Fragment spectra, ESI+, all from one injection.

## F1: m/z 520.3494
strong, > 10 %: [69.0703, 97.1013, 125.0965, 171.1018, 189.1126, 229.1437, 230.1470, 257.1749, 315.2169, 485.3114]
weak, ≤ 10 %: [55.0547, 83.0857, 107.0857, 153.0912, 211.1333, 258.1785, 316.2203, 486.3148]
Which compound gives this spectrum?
Tentative composition C26H50NO9+. Estimated probability 0.54. Eluted at 5.1 min.
Annotated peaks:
55.0547: C4H7+
69.0703: C5H9+
83.0857: C6H11+
97.1013: C7H13+
107.0857: C8H11+
125.0965: C8H13O+
153.0912: C9H13O2+
171.1018: C9H15O3+
189.1126: C9H17O4+
211.1333: C12H19O3+
229.1437: C12H21O4+
257.1749: C14H25O4+
315.2169: C17H31O5+
485.3114: C26H45O8+

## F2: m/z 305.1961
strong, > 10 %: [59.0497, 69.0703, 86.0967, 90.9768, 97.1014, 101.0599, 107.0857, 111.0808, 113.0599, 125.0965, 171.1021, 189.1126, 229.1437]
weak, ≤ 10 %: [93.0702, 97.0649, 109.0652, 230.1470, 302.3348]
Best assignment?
Small ions: 171.1021 C9H15O3+, 125.0965 C8H13O+, 113.0599 C6H9O2+, 111.0808 C7H11O+, 101.0599 C5H9O2+, 97.1014 C7H13+, 97.0649 C6H9O+, 93.0702 C7H9+, 86.0967 C5H12N+, 69.0703 C5H9+, 59.0497 C3H7O+. Often a marker: 86.0967 (leucine or isoleucine immonium); isomers are possible. No formula scored well. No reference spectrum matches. Eluted at 3.7 min.

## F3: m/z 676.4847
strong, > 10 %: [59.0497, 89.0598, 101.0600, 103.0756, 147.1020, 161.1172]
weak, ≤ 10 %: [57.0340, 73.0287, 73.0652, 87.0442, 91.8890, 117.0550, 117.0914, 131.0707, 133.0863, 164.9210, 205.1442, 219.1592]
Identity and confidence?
Ion C32H70NO13+, likely [M+NH4]+ of C32H66O13; structure open. Estimated probability 0.74. Eluted at 3.9 min.
Candidates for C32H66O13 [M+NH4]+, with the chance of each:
CCCCCCCOCCOCCOCCOCCOCCOCCOCCOCCOCCOCCOCCOCCOC (0.49)
not listed (0.51)
Annotated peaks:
57.0340: C3H5O+
59.0497: C3H7O+
73.0652: C4H9O+
87.0442: C4H7O2+
89.0598: C4H9O2+
101.0600: C5H9O2+
103.0756: C5H11O2+
117.0550: C5H9O3+
117.0914: C6H13O2+
131.0707: C6H11O3+
133.0863: C6H13O3+
147.1020: C7H15O3+
161.1172: C8H17O3+
205.1442: C10H21O4+

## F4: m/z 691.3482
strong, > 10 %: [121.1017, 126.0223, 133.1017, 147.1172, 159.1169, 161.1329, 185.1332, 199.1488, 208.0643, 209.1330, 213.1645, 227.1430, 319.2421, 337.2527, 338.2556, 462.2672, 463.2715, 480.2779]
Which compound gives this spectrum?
Small ions: 161.1329 C12H17+, 159.1169 C12H15+, 147.1172 C11H15+, 133.1017 C10H13+, 121.1017 C9H13+. No formula scored well. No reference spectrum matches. Eluted at 3.3 min.

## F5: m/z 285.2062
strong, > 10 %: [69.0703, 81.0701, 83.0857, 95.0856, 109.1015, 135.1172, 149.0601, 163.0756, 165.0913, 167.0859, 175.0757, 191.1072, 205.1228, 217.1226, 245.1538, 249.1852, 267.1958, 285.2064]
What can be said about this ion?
Tentative composition C16H29O4+. Estimated probability 0.53. Eluted at 4.4 min.
Annotated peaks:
69.0703: C5H9+
81.0701: C6H9+
83.0857: C6H11+
95.0856: C7H11+
109.1015: C8H13+
135.1172: C10H15+
149.0601: C9H9O2+
205.1228: C13H17O2+
249.1852: C16H25O2+
267.1958: C16H27O3+
285.2064: C16H29O4+ (precursor)

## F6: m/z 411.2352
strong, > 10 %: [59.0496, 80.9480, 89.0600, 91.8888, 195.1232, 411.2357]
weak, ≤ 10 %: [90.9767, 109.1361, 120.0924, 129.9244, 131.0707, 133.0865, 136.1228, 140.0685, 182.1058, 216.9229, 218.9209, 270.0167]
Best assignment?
Tentative composition C20H36NaO7+. Another ion of the same compound would help confirm this. Eluted at 4.6 min.

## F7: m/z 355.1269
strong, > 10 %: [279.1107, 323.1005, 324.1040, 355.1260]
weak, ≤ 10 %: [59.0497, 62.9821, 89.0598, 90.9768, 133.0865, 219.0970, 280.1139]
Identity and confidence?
Ion C17H20N2NaO5+, likely [M+Na]+ of C17H20N2O5; structure open. Estimated probability 0.72. Eluted at 3.2 min.
Annotated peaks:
279.1107: C15H16N2NaO2+
323.1005: C16H16N2NaO4+
355.1260: C17H20N2NaO5+ (precursor)

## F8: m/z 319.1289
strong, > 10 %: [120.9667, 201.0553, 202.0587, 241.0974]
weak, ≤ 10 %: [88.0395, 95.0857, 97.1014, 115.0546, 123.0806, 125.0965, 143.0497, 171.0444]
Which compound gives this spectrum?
Ion C16H19N2O5+, likely [M+H]+ of C16H18N2O5; structure open. This scan alone may not settle the call. Estimated probability 0.79. Eluted at 3.8 min.
Annotated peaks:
115.0546: C9H7+
143.0497: C10H7O+
171.0444: C11H7O2+
201.0553: C12H9O3+
241.0974: C14H13N2O2+

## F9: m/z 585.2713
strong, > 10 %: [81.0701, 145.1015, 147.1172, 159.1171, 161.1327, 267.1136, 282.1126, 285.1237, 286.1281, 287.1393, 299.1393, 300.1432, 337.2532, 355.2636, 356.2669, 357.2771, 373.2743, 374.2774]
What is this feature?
Ion C33H37N4O6+, likely [M+H]+ of C33H36N4O6; structure open. Estimated probability 0.84. Eluted at 3.9 min.
Candidates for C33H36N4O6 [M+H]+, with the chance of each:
C=CC1=C(C)C(=O)NC1=Cc1[nH]c(Cc2[nH]c(C=C3NC(=O)C(C)=C3C=C)c(C)c2CCC(=O)O)c(CCC(=O)O)c1C (0.06)
C=C=c1c(C)c(O)[nH]c1=Cc1[nH]c(Cc2[nH]c(C=c3[nH]c(O)c(C)c3=C=C)c(C)c2CCC(=O)O)c(CCC(=O)O)c1C (0.06)
C=C=c1c(C)c(O)[nH]c1=Cc1[nH]c(Cc2[nH]c(C=c3[nH]c(O)c(C)c3=C=C)c(CCC(=O)O)c2C)c(C)c1CCC(=O)O (0.05)
not listed (0.83)
Annotated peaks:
81.0701: C6H9+
145.1015: C11H13+
147.1172: C11H15+
159.1171: C12H15+
161.1327: C12H17+
267.1136: C16H15N2O2+
282.1126: C17H16NO3+
285.1237: C16H17N2O3+
287.1393: C16H19N2O3+
299.1393: C17H19N2O3+

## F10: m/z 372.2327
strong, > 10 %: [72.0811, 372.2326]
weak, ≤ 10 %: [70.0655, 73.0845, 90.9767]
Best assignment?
Likely tamoxifen, CCC(=C(c1ccccc1)c1ccc(OCCN(C)C)cc1)c1ccccc1 (C26H29NO, [M+H]+). Estimated probability 0.82. Eluted at 4.8 min.
Candidates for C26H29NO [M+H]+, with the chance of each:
tamoxifen, CCC(=C(c1ccccc1)c1ccc(OCCN(C)C)cc1)c1ccccc1 (0.82)
not listed (0.18)
Annotated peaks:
72.0811: C4H10N+ from *CCN(C)C
372.2326: C26H30NO+ (precursor)

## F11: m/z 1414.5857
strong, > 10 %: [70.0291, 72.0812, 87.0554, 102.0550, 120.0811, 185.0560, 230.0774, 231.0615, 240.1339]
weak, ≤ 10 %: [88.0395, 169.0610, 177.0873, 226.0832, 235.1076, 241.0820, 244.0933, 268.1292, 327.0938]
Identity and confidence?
Small ions: 169.0610 C7H9N2O3+, 120.0811 C8H10N+, 102.0550 C4H8NO2+, 88.0395 C3H6NO2+, 87.0554 C3H7N2O+, 72.0812 C4H10N+, 70.0291 C3H4NO+. Often a marker: 120.0811 (phenylalanine immonium); isomers are possible. No formula scored well. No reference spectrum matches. Eluted at 3.1 min.

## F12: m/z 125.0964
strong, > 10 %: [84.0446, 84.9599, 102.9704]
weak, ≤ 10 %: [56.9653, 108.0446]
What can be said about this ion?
Tentative composition C8H13O+. This scan alone may not settle the call. Some main peaks are unassigned, so the spectrum may be mixed. Eluted at 3.9 min.

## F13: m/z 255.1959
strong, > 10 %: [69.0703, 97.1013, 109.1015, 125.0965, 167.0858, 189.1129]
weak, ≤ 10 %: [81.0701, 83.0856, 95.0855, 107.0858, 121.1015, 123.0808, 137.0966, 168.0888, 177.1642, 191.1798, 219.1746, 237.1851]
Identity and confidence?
Composition C15H27O3+; not identified further. Some main peaks are unassigned, so the spectrum may be mixed. Eluted at 4.5 min.

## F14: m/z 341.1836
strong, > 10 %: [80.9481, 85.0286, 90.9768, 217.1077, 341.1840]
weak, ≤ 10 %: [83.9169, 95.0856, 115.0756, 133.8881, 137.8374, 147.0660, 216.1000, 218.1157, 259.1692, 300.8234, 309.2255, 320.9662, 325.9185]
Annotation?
Tentative composition C18H26N2NaO3+. Another ion of the same compound would help confirm this. Estimated probability 0.68. Eluted at 4.1 min.
Annotated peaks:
85.0286: C4H5O2+
95.0856: C7H11+
115.0756: C6H11O2+
216.1000: C11H15NNaO2+
217.1077: C11H16NNaO2+•
218.1157: C11H17NNaO2+
259.1692: C17H23O2+
341.1840: C18H26N2NaO3+ (precursor)

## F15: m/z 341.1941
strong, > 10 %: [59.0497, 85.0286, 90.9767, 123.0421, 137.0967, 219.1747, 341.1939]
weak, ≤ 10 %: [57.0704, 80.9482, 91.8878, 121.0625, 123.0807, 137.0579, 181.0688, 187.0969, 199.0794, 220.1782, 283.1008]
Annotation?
Ion C16H30NaO6+, likely [M+Na]+ of C16H30O6; structure open. Estimated probability 0.87. Eluted at 3.8 min.
Annotated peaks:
57.0704: C4H9+
59.0497: C3H7O+
85.0286: C4H5O2+
121.0625: C6H10NaO+
123.0421: C5H8NaO2+
123.0807: C8H11O+
137.0579: C6H10NaO2+
137.0967: C9H13O+
187.0969: C9H15O4+
219.1747: C15H23O+
341.1939: C16H30NaO6+ (precursor)

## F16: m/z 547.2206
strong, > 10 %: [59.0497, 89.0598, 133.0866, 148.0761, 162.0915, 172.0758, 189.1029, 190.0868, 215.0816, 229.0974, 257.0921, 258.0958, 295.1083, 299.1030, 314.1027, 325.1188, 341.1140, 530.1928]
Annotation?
Small ions: 133.0866 C6H13O3+, 89.0598 C4H9O2+, 59.0497 C3H7O+. Often a marker: 133.0866 (polyethylene glycol unit), 89.0598 (polyethylene glycol unit); isomers are possible. Candidate ion formulas, none certain: C29H31N4O7+, score 0.17. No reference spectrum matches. Eluted at 4.7 min.

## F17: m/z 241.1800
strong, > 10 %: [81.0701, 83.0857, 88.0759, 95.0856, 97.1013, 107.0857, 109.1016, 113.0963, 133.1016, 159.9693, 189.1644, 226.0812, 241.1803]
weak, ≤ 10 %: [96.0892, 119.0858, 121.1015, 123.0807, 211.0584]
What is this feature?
Ion C14H25O3+, likely [M+H]+ of C14H24O3; structure open. Estimated probability 0.85. Eluted at 4.4 min.
Annotated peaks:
81.0701: C6H9+
83.0857: C6H11+
95.0856: C7H11+
97.1013: C7H13+
107.0857: C8H11+
109.1016: C8H13+
113.0963: C7H13O+
119.0858: C9H11+
121.1015: C9H13+
123.0807: C8H11O+
241.1803: C14H25O3+ (precursor)

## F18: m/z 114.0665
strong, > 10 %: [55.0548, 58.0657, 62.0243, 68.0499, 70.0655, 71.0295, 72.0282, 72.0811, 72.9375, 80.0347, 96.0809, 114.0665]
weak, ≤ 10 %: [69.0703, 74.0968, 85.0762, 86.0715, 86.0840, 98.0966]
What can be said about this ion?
Tentative composition C4H8N3O+. Eluted at 4.1 min.

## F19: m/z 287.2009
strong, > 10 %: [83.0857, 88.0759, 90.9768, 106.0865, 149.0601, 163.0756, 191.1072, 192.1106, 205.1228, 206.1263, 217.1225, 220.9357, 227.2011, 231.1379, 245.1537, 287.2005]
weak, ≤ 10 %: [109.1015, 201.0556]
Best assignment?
Tentative composition C19H27O2+. The call may need more than this one scan. Estimated probability 0.73. Eluted at 4.8 min.
Annotated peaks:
83.0857: C6H11+
109.1015: C8H13+
149.0601: C9H9O2+
163.0756: C10H11O2+
191.1072: C12H15O2+
205.1228: C13H17O2+
217.1225: C14H17O2+
231.1379: C15H19O2+
245.1537: C16H21O2+
287.2005: C19H27O2+ (precursor)

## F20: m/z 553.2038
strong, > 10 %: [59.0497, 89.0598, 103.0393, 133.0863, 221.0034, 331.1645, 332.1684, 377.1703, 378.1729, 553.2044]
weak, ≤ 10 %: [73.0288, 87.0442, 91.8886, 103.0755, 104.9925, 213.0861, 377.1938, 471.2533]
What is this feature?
Small ions: 133.0863 C6H13O3+, 103.0755 C5H11O2+, 103.0393 C4H7O3+, 89.0598 C4H9O2+, 87.0442 C4H7O2+, 73.0288 C3H5O2+, 59.0497 C3H7O+. Often a marker: 133.0863 (polyethylene glycol unit), 89.0598 (polyethylene glycol unit); isomers are possible. No formula scored well. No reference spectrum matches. Eluted at 4.5 min.

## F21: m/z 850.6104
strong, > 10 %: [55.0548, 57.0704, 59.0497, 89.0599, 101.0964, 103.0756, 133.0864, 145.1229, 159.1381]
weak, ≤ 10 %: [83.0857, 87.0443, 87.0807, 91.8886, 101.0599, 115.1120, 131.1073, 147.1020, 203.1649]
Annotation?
Tentative composition C41H88NO16+. Class: Organooxygen compounds. Estimated probability 0.69. Eluted at 4.9 min.
Annotated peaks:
55.0548: C4H7+
57.0704: C4H9+
59.0497: C3H7O+
83.0857: C6H11+
87.0443: C4H7O2+
87.0807: C5H11O+
89.0599: C4H9O2+
101.0599: C5H9O2+
101.0964: C6H13O+
103.0756: C5H11O2+
115.1120: C7H15O+
131.1073: C7H15O2+
133.0864: C6H13O3+
145.1229: C8H17O2+
147.1020: C7H15O3+
159.1381: C9H19O2+
203.1649: C11H23O3+

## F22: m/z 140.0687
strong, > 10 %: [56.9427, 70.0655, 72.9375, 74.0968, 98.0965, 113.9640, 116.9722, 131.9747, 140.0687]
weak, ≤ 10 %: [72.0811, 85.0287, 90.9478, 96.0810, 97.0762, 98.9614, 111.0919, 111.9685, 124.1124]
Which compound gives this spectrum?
Small ions: 72.0811 C4H10N+, 70.0655 C4H8N+. Often a marker: 70.0655 (proline immonium); isomers are possible. No formula scored well. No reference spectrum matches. Eluted at 4.8 min.

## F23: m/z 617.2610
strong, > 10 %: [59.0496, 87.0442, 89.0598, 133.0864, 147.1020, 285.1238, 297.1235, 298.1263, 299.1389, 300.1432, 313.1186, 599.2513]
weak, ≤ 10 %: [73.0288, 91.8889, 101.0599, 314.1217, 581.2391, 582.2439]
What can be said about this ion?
Mass differences fit H2O to 599.2513. Small ions: 147.1020 C7H15O3+, 133.0864 C6H13O3+, 101.0599 C5H9O2+, 89.0598 C4H9O2+, 87.0442 C4H7O2+, 73.0288 C3H5O2+, 59.0496 C3H7O+. Often a marker: 89.0598 (polyethylene glycol unit); isomers are possible. No formula scored well. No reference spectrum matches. Eluted at 4.2 min.

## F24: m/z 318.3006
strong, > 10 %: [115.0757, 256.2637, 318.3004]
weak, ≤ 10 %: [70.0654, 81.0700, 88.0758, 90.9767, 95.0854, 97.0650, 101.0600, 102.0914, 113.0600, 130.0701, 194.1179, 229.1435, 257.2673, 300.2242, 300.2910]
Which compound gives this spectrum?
Ion C18H40NO3+, likely [M+H]+ of C18H39NO3; structure open. Estimated probability 0.82. Eluted at 4.4 min.
Annotated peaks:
70.0654: C4H8N+
81.0700: C6H9+
88.0758: C4H10NO+
95.0854: C7H11+
97.0650: C6H9O+
101.0600: C5H9O2+
102.0914: C5H12NO+
113.0600: C6H9O2+
115.0757: C6H11O2+
256.2637: C16H34NO+
300.2910: C18H38NO2+
318.3004: C18H40NO3+ (precursor)

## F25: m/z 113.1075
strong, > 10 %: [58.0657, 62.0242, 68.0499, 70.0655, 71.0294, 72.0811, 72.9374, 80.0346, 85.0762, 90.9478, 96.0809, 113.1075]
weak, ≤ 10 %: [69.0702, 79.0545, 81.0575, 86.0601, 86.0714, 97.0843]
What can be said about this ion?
Ion C6H13N2+, likely [M+H]+ of C6H12N2; structure open. Estimated probability 0.90. Eluted at 3.3 min.
Annotated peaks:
58.0657: C3H8N+
68.0499: C4H6N+
69.0702: C5H9+
70.0655: C4H8N+
72.0811: C4H10N+
85.0762: C4H9N2+
96.0809: C6H10N+
113.1075: C6H13N2+ (precursor)

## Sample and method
Species: Homo sapiens
Mass spectrometer: Q Exactive
Study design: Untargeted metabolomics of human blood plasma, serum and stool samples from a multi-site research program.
Project: U19 BEAM-Wake Forest Metabolomic Samples
